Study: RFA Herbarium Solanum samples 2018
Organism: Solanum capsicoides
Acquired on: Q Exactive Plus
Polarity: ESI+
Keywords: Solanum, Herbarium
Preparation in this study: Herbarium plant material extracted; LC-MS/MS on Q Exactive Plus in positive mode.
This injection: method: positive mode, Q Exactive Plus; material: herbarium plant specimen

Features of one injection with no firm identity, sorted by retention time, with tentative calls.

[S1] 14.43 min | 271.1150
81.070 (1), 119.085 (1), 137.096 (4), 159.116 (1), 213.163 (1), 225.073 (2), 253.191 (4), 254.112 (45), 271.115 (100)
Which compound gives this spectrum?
Ion formula probably C11H20NaO6+. This spectrum alone may not be enough to confirm it.
Peak assignments: m/z 271.115 C11H20NaO6+ precursor; m/z 225.073 C9H14NaO5+ (loss of C2H6O); m/z 137.096 C9H13O+

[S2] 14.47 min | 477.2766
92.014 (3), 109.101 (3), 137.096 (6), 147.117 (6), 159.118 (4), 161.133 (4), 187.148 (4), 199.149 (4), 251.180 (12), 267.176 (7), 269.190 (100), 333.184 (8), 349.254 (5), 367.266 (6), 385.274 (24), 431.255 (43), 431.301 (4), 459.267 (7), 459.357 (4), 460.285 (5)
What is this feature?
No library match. No formula scored well. Small ions: 147.117 C11H15+, 137.096 C9H13O+.

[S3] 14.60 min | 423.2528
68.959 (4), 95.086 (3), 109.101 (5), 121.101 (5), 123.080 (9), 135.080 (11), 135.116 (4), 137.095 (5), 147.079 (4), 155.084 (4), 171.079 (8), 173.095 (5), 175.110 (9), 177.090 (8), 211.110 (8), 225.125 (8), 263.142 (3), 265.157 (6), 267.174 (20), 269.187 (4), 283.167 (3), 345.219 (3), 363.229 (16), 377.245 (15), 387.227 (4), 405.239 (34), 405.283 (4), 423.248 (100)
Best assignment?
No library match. No formula scored well. Small ions: 135.080 C9H11O+, 123.080 C8H11O+, 109.101 C8H13+, 95.086 C7H11+.

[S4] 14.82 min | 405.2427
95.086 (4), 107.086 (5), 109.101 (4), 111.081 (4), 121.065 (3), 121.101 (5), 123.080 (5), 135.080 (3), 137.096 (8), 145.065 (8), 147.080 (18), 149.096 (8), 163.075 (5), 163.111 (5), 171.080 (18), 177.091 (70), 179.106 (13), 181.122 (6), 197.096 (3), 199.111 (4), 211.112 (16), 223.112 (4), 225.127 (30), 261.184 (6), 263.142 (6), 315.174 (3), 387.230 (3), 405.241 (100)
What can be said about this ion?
Ion formula probably C27H33O3+. This scan alone may not settle the call.
Peak assignments: m/z 405.241 C27H33O3+ precursor; m/z 315.174 C23H23O+ (loss of C4H10O2); m/z 225.127 C16H17O+; m/z 223.112 C16H15O+; m/z 211.112 C15H15O+; m/z 199.111 C14H15O+; m/z 197.096 C14H13O+; m/z 181.122 C11H17O2+; m/z 179.106 C11H15O2+; m/z 177.091 C11H13O2+; m/z 171.080 C12H11O+; m/z 163.111 C11H15O+; m/z 163.075 C10H11O2+; m/z 149.096 C10H13O+; m/z 147.080 C10H11O+; m/z 145.065 C10H9O+; m/z 137.096 C9H13O+; m/z 135.080 C9H11O+; m/z 123.080 C8H11O+; m/z 121.065 C8H9O+; m/z 111.081 C7H11O+; m/z 109.101 C8H13+; m/z 107.086 C8H11+; m/z 95.086 C7H11+

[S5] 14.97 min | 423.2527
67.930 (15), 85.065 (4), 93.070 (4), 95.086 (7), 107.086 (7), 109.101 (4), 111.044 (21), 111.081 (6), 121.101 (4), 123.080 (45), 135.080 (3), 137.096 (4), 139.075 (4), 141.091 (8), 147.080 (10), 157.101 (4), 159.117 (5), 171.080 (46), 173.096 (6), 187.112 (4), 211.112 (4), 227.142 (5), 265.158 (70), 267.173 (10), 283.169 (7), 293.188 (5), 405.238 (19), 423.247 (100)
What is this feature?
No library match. Candidate ion formulas, none certain: C27H35O4+ 0.77. Under C27H35O4+: fragments: 283.169 C19H23O2+, 267.173 C19H23O+, 265.158 C19H21O+, 227.142 C16H19O+, 211.112 C15H15O+, 187.112 C13H15O+, 173.096 C12H13O+, 171.080 C12H11O+, 159.117 C12H15+, 157.101 C12H13+, 147.080 C10H11O+, 141.091 C8H13O2+, 139.075 C8H11O2+, 137.096 C9H13O+, 135.080 C9H11O+, 123.080 C8H11O+, 111.081 C7H11O+, 111.044 C6H7O2+, 109.101 C8H13+, 107.086 C8H11+, 95.086 C7H11+, 93.070 C7H9+, 85.065 C5H9O+.

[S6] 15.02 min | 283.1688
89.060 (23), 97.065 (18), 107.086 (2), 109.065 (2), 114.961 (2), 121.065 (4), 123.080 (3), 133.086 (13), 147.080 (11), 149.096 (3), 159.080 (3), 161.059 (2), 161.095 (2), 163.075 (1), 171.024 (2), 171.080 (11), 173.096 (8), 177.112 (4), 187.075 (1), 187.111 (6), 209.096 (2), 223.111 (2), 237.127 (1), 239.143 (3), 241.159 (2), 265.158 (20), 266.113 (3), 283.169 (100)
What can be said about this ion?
[M+H]+ of C19H22O2; a weak lead is Androsta-1, 4, 6-triene-3, 17-dione, CC12C=CC(=O)C=C1C=CC1C2CCC2(C)C(=O)CCC12 or something close to it.
Peak assignments: m/z 283.169 C19H23O2+ precursor; m/z 265.158 C19H21O+ (loss of H2O); m/z 241.159 C17H21O+ (loss of C2H2O); m/z 239.143 C17H19O+ (loss of C2H4O); m/z 237.127 C17H17O+ (loss of C2H6O); m/z 223.111 C16H15O+ (loss of C3H8O); m/z 209.096 C15H13O+ (loss of C4H10O); m/z 187.111 C13H15O+ (loss of C6H8O); m/z 187.075 C12H11O2+ (loss of C7H12); m/z 173.096 C12H13O+; m/z 171.080 C12H11O+; m/z 163.075 C10H11O2+; m/z 161.095 C11H13O+; m/z 161.059 C10H9O2+; m/z 159.080 C11H11O+; m/z 149.096 C10H13O+; m/z 147.080 C10H11O+; m/z 123.080 C8H11O+; m/z 121.065 C8H9O+; m/z 109.065 C7H9O+; m/z 107.086 C8H11+; m/z 97.065 C6H9O+
Possible structures for C19H22O2 [M+H]+ (probability): Androsta-1, 4, 6-triene-3, 17-dione, CC12C=CC(=O)C=C1C=CC1C2CCC2(C)C(=O)CCC12: 0.13; 3-Hydroxy-1-methylestra-1,3,5(10),6-tetraen-17-one, Cc1cc(O)cc2c1C1CCC3(C)C(=O)CCC3C1C=C2: 0.04; not listed: 0.83

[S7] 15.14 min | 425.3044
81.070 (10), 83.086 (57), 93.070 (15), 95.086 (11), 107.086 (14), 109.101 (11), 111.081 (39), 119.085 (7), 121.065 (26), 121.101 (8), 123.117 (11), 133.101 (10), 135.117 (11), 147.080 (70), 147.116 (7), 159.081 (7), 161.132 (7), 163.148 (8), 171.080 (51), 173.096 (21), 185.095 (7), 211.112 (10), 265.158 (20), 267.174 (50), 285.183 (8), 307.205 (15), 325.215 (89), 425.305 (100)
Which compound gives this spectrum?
Ion formula probably C28H41O3+. Likely class: Steroids and steroid derivatives.
Peak assignments: m/z 425.305 C28H41O3+ precursor; m/z 325.215 C22H29O2+; m/z 267.174 C19H23O+; m/z 265.158 C19H21O+; m/z 211.112 C15H15O+; m/z 185.095 C13H13O+; m/z 173.096 C12H13O+; m/z 171.080 C12H11O+; m/z 163.148 C12H19+; m/z 161.132 C12H17+; m/z 159.081 C11H11O+; m/z 147.116 C11H15+; m/z 147.080 C10H11O+; m/z 135.117 C10H15+; m/z 133.101 C10H13+; m/z 123.117 C9H15+; m/z 121.065 C8H9O+; m/z 119.085 C9H11+; m/z 111.081 C7H11O+; m/z 109.101 C8H13+; m/z 107.086 C8H11+; m/z 95.086 C7H11+; m/z 93.070 C7H9+; m/z 83.086 C6H11+; m/z 81.070 C6H9+

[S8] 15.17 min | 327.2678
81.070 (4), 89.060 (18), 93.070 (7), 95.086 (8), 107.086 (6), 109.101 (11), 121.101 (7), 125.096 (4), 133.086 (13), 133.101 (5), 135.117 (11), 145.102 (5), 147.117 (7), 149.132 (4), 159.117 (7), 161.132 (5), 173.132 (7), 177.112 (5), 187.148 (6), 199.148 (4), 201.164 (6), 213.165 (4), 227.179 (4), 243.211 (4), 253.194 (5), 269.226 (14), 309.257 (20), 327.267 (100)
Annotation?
Ion formula probably C23H35O+.
Peak assignments: m/z 327.267 C23H35O+ precursor; m/z 309.257 C23H33+ (loss of H2O); m/z 269.226 C20H29+ (loss of C3H6O); m/z 253.194 C19H25+ (loss of C4H10O); m/z 243.211 C18H27+ (loss of C5H8O); m/z 227.179 C17H23+; m/z 201.164 C15H21+; m/z 199.148 C15H19+; m/z 187.148 C14H19+; m/z 173.132 C13H17+; m/z 161.132 C12H17+; m/z 159.117 C12H15+; m/z 149.132 C11H17+; m/z 147.117 C11H15+; m/z 145.102 C11H13+; m/z 135.117 C10H15+; m/z 133.101 C10H13+; m/z 125.096 C8H13O+; m/z 109.101 C8H13+; m/z 107.086 C8H11+; m/z 95.086 C7H11+; m/z 93.070 C7H9+; m/z 81.070 C6H9+

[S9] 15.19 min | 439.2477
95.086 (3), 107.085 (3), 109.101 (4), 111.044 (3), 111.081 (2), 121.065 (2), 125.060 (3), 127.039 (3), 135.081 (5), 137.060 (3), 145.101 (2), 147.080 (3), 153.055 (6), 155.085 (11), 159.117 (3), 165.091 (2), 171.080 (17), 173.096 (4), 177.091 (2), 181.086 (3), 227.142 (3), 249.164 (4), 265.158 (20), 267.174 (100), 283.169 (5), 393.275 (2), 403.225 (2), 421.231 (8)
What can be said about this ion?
Ion formula probably C27H35O5+. Likely class: Steroids and steroid derivatives.
Peak assignments: m/z 283.169 C19H23O2+; m/z 267.174 C19H23O+; m/z 265.158 C19H21O+; m/z 173.096 C12H13O+; m/z 171.080 C12H11O+; m/z 155.085 C12H11+; m/z 153.055 C8H9O3+; m/z 135.081 C9H11O+

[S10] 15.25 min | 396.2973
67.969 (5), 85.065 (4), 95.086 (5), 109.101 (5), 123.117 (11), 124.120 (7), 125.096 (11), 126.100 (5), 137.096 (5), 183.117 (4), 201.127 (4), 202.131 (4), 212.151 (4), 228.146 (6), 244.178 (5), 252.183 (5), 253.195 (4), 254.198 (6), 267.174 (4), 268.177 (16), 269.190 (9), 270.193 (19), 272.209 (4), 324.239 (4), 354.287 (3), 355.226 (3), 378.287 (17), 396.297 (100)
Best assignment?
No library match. No formula scored well. Neutral losses: H2O to 378.287, C2H2O to 354.287. Small ions: 137.096 C9H13O+, 125.096 C8H13O+, 123.117 C9H15+, 109.101 C8H13+, 95.086 C7H11+, 85.065 C5H9O+.

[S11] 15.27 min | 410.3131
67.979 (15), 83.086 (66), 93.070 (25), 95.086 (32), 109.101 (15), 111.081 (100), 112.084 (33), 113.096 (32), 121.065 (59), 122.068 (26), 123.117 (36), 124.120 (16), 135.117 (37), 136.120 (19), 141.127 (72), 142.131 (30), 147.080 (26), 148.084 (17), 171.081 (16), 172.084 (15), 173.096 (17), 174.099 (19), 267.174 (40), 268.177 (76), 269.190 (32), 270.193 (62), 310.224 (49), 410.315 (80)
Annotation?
The ion is C28H41O2+. The selected precursor is its M+1 isotope peak.

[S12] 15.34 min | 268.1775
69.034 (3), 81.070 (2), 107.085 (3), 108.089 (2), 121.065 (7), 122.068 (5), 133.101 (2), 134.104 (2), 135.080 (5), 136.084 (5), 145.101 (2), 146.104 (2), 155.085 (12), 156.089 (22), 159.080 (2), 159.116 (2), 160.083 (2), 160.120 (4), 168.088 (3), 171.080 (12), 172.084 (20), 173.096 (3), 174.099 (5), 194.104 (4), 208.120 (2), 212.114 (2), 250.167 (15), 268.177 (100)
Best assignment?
Ion formula probably C19H23O+. The selected precursor is its M+1 isotope peak.

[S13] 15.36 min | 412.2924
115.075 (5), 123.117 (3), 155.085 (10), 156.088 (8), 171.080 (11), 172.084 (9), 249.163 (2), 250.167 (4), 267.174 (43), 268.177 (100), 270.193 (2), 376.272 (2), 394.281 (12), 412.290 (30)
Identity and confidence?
The ion is C27H39O3+. The selected precursor is its M+1 isotope peak.

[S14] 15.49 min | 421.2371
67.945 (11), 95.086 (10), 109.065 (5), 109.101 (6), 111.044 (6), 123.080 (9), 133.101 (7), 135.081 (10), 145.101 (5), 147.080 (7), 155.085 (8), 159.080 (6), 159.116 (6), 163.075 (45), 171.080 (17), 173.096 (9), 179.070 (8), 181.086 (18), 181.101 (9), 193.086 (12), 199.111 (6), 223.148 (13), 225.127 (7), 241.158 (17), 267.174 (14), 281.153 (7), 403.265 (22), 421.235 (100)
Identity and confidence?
Ion formula probably C27H33O4+.
Peak assignments: m/z 421.235 C27H33O4+ precursor; m/z 281.153 C19H21O2+; m/z 267.174 C19H23O+; m/z 241.158 C17H21O+; m/z 225.127 C16H17O+; m/z 223.148 C17H19+; m/z 199.111 C14H15O+; m/z 193.086 C11H13O3+; m/z 181.101 C14H13+; m/z 181.086 C10H13O3+; m/z 179.070 C10H11O3+; m/z 173.096 C12H13O+; m/z 171.080 C12H11O+; m/z 163.075 C10H11O2+; m/z 159.116 C12H15+; m/z 159.080 C11H11O+; m/z 155.085 C12H11+; m/z 147.080 C10H11O+; m/z 145.101 C11H13+; m/z 135.081 C9H11O+; m/z 133.101 C10H13+; m/z 123.080 C8H11O+; m/z 111.044 C6H7O2+; m/z 109.101 C8H13+; m/z 109.065 C7H9O+; m/z 95.086 C7H11+

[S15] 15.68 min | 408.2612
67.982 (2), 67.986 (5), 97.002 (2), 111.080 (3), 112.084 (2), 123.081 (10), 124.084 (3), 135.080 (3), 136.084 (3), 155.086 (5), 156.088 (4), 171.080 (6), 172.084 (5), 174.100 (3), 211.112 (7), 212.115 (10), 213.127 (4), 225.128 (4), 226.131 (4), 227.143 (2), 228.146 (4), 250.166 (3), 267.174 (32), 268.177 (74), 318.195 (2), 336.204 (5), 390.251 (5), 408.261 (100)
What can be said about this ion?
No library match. No formula scored well. Small ions: 155.086 C12H11+, 123.081 C8H11O+.

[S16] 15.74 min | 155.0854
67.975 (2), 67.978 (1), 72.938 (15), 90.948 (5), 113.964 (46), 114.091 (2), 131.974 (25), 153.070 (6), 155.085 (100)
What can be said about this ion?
Ion formula probably C12H11+. Possibly formed in the source.

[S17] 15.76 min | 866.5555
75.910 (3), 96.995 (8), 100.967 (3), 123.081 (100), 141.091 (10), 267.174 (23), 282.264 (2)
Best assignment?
Ion formula probably C54H76NO8+. Another ion of the same compound would help confirm this.
Peak assignments: m/z 267.174 C19H23O+; m/z 141.091 C8H13O2+; m/z 123.081 C8H11O+

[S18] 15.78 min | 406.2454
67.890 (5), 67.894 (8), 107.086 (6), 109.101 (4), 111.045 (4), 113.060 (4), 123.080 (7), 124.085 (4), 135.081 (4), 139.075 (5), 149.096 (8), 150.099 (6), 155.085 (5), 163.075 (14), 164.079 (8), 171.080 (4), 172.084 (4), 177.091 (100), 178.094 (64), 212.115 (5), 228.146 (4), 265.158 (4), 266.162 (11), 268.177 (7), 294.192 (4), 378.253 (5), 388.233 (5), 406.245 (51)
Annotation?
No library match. No formula scored well. Small ions: 155.085 C12H11+, 149.096 C10H13O+, 123.080 C8H11O+, 107.086 C8H11+.

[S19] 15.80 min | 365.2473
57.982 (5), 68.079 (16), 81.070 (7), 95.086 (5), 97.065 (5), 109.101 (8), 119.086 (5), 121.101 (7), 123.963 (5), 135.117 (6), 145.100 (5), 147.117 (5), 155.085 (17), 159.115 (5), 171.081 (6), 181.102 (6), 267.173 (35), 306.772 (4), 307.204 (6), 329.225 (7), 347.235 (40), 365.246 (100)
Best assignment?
Ion formula probably C25H33O2+.
Peak assignments: m/z 365.246 C25H33O2+ precursor; m/z 267.173 C19H23O+ (loss of C6H10O); m/z 181.102 C14H13+; m/z 171.081 C12H11O+; m/z 155.085 C12H11+; m/z 147.117 C11H15+; m/z 135.117 C10H15+; m/z 119.086 C9H11+; m/z 109.101 C8H13+; m/z 97.065 C6H9O+; m/z 95.086 C7H11+; m/z 81.070 C6H9+
Possible structures for C25H36O4 [M+H-2H2O]+ (probability): Neocyclocitrinol C, CC(=CC(O)C(C)O)C1CCC2C3=CC(=O)C4CC(=CCC(O)C4)C3CCC12C: 0.09; Cyclocitrinol, CC(O)C=CC(C)(O)C1CCC2C3=CC(=O)C4CC(=CCC(O)C4)C3CCC21C: 0.05; not listed: 0.86
